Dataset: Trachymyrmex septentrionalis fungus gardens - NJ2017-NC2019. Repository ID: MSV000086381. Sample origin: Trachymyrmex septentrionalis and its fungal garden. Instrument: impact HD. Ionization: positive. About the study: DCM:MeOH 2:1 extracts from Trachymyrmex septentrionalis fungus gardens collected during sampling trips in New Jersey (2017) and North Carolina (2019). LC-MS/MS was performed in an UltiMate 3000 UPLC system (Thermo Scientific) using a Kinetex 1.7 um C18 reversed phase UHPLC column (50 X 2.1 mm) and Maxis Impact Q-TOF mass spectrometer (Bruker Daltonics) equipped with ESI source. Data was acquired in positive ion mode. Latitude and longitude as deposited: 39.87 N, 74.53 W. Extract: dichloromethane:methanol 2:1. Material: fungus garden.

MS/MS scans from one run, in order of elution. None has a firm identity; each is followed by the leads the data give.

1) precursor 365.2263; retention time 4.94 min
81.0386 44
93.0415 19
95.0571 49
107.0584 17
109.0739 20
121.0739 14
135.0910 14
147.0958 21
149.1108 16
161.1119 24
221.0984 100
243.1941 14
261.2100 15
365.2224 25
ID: Unassigned.

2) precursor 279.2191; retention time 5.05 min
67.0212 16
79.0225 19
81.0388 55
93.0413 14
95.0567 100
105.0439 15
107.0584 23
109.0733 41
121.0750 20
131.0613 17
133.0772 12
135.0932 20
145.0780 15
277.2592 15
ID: No annotation.

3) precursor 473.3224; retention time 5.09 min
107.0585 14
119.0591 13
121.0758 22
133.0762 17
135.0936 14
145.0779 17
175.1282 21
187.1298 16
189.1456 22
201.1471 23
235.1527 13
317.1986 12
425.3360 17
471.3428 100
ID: Small ions: 121.0758 C7H9N2+.

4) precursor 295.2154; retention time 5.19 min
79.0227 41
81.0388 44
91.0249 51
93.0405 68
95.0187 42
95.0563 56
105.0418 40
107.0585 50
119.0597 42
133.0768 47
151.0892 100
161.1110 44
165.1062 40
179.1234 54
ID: No annotation.

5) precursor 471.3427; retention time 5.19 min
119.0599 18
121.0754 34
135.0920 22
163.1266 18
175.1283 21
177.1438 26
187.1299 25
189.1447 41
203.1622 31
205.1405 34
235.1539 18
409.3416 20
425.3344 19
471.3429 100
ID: Small ions: 135.0920 C8H11N2+, 119.0599 C7H7N2+.

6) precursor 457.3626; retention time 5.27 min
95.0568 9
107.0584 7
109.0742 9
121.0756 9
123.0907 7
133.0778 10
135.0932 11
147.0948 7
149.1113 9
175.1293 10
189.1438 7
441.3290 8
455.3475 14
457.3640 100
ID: Small ions: 121.0756 C7H9N2+.

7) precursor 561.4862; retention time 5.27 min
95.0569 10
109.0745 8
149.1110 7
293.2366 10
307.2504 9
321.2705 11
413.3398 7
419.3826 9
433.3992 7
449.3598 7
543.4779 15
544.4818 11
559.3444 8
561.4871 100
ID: No annotation.

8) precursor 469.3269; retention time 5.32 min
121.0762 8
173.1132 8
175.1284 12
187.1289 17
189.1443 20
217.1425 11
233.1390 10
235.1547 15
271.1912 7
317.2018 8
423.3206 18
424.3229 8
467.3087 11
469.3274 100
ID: Mass differences fit CH2O2 to 423.3206. Small ions: 121.0762 C7H9N2+.

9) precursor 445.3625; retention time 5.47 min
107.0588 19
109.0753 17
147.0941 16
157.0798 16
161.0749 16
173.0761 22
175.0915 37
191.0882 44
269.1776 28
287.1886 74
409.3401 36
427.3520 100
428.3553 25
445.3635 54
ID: Mass differences fit H2O to 427.3520, 2 H2O to 409.3401.

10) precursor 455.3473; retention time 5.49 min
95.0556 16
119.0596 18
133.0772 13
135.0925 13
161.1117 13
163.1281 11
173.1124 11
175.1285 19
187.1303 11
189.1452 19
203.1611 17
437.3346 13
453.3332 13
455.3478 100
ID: Mass differences fit H2O to 437.3346.

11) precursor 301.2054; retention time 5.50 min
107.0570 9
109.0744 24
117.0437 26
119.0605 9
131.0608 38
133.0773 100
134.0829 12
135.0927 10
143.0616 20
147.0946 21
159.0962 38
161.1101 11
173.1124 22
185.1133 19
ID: No confident match or formula.

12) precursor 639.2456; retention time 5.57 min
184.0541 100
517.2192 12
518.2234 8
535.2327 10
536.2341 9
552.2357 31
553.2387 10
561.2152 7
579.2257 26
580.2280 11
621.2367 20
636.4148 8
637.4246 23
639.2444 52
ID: Tentative composition C35H35N4O8+. A better scan would help confirm this.

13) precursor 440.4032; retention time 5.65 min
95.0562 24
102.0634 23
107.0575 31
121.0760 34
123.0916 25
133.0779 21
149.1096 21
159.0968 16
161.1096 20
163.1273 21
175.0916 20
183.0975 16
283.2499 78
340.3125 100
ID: Small ions: 123.0916 C7H11N2+, 121.0760 C7H9N2+.

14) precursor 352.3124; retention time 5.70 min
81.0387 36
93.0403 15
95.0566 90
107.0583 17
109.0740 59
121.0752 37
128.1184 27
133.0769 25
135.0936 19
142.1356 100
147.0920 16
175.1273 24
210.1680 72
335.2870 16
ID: Small ions: 147.0920 C9H11N2+, 128.1184 C6H14N3+.

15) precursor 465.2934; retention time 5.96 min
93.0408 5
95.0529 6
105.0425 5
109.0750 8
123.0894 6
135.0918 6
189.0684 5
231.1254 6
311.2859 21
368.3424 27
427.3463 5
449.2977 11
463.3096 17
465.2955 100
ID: Small ions: 135.0918 C8H11N2+.
